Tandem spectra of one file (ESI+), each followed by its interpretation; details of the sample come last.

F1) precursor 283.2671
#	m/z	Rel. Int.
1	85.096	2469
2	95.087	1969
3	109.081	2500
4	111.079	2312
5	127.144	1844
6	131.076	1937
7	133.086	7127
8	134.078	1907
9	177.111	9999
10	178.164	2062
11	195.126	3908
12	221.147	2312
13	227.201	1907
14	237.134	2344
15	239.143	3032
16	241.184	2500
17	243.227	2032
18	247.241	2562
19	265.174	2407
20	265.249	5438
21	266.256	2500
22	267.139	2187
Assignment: By mass alone: 95.087 C7H11+. RT 2.0 min.

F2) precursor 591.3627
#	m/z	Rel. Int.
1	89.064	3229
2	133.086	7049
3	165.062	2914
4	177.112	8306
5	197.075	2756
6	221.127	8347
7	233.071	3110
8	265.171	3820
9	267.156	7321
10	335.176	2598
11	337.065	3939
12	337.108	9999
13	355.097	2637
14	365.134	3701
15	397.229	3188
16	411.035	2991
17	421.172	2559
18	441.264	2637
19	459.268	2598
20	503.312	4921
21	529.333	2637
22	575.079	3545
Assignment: Tentative composition C26H55O14+. This scan alone may not settle the call. RT 2.9 min.

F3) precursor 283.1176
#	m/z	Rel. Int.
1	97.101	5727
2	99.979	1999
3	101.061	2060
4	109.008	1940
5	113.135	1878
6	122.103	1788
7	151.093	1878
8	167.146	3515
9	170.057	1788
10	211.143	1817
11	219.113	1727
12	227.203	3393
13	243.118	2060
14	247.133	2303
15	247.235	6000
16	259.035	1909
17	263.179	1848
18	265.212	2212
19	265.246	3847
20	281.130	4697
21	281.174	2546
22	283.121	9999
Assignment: By mass alone: 97.101 C7H13+. RT 2.9 min.

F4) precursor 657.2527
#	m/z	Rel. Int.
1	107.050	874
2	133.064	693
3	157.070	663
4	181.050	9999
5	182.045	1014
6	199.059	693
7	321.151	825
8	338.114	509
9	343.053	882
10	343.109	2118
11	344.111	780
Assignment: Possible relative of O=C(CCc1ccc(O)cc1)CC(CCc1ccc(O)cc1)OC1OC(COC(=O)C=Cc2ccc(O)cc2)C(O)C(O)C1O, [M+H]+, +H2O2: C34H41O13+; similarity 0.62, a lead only. RT 3.7 min.

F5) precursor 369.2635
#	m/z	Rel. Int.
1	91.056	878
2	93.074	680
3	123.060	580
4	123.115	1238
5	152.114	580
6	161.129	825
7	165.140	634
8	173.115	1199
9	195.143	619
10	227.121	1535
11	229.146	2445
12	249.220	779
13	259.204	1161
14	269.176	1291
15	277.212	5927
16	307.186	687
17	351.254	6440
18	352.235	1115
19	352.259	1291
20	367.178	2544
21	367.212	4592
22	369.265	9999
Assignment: Mass differences fit NH3 to 352.235, H2O to 351.254. By mass alone: 165.140 C10H17N2+. RT 4.0 min.

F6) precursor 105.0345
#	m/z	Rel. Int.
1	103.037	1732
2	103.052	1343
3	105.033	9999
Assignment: Tentative composition C7H5O+. May be an in-source fragment. RT 4.5 min.

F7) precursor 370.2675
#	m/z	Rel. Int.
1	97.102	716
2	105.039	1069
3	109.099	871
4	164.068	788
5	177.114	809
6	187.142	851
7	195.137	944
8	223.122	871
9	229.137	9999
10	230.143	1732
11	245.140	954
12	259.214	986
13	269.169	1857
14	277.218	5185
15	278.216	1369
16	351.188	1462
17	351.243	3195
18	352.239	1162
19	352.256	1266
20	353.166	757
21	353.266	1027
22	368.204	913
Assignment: Mass differences fit H2O to 352.256. By mass alone: 97.102 C7H13+. RT 4.9 min.

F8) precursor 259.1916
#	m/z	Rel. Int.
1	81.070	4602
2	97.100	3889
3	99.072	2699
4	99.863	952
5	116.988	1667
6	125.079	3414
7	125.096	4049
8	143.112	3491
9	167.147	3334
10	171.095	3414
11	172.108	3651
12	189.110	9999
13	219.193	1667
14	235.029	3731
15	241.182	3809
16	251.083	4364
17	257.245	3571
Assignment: Mass differences fit H2O to 241.182. By mass alone: 97.100 C7H13+, 81.070 C6H9+. RT 5.5 min.

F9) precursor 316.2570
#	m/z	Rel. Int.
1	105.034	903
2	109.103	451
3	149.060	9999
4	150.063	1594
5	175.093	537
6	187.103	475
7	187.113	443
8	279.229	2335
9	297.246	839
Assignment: Formula candidates: C16H34N3O3+ 0.10. RT 5.6 min.

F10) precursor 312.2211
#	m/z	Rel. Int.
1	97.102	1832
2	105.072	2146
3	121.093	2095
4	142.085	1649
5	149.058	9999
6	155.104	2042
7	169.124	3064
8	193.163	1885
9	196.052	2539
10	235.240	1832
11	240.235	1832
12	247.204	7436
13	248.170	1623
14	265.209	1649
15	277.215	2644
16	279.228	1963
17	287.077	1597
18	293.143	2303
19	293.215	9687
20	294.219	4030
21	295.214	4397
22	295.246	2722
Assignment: By mass alone: 97.102 C7H13+. RT 5.8 min.

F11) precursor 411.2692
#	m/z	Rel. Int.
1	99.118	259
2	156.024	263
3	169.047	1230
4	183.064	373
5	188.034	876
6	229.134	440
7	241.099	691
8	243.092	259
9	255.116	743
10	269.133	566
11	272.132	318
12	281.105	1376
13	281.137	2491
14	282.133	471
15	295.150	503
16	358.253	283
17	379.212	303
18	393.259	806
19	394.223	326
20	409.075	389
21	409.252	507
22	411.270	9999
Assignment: Mass differences fit H2O to 393.259. By mass alone: 99.118 C7H15+. RT 5.9 min.

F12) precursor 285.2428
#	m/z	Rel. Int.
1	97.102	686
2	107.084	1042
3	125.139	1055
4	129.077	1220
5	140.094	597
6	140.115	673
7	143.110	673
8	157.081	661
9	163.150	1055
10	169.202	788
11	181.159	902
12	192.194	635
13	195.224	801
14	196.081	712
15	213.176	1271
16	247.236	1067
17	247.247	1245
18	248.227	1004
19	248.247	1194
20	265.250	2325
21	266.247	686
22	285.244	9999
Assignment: By mass alone: 97.102 C7H13+. RT 6.4 min.

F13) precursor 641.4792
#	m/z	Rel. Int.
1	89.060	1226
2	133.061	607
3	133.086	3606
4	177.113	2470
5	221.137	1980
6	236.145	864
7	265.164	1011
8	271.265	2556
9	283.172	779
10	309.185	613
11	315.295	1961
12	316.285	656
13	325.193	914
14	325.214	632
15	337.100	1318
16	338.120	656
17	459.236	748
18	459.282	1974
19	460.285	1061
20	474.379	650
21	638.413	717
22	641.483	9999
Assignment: Tentative composition C33H69O11+. (p = 0.63). RT 6.8 min.
Annotated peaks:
641.483 = C33H69O11+ precursor
459.282 = C20H43O11+
325.214 = C22H29O2+
309.185 = C21H25O2+
271.265 = C17H35O2+
265.164 = C12H25O6+
221.137 = C10H21O5+
177.113 = C8H17O4+
133.086 = C6H13O3+
89.060 = C4H9O2+
Chance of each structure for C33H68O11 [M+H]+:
0.20 C13-Alcohol-10-ethoxylate, CCCCCCCCCCCCCOCCOCCOCCOCCOCCOCCOCCOCCOCCOCCO
0.06 CCCCCCCCCCCC(C)OCCOCCOCCOCCOCCOCCOCCOCCOCCOCCO
0.05 CCCCCCCOCCOCCOCCOCCOCC(O)COCCOCCOCCOCCOCCCCCCC
0.05 CCCCCCCOCCOCCOCCOCCOCCOCCOCCOCCOCCOCCOCCCCCC
0.05 CCCCCCCCOCCOCCOCCOCCOCCOCCOCCOCCOCCOCCOCCCCC
0.59 not listed

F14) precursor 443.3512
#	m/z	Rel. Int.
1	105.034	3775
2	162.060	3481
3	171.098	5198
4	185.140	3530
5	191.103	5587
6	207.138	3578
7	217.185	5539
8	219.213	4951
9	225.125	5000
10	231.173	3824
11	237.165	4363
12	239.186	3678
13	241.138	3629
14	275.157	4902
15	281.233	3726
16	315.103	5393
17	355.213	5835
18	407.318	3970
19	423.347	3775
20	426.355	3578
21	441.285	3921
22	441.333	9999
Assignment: Tentative composition C29H47O3+. RT 7.1 min.

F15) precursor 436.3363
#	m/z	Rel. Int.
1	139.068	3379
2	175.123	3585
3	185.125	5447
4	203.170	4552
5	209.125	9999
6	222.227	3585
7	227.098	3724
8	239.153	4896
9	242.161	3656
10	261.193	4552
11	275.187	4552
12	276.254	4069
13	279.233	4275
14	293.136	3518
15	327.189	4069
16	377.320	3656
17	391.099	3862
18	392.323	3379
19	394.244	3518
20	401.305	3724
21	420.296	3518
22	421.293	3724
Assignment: Tentative composition C24H47NNaO4+. Another ion of the same compound would help confirm this. RT 7.4 min.

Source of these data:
Source given for the study: environmental samples
MS platform: maXis
Sample metadata: method: reverse phase C18, positive ESI, maXis II; setting: temperate forest facility; treatment: cadaver decomposition; material: soil swab near human cadaver
Title: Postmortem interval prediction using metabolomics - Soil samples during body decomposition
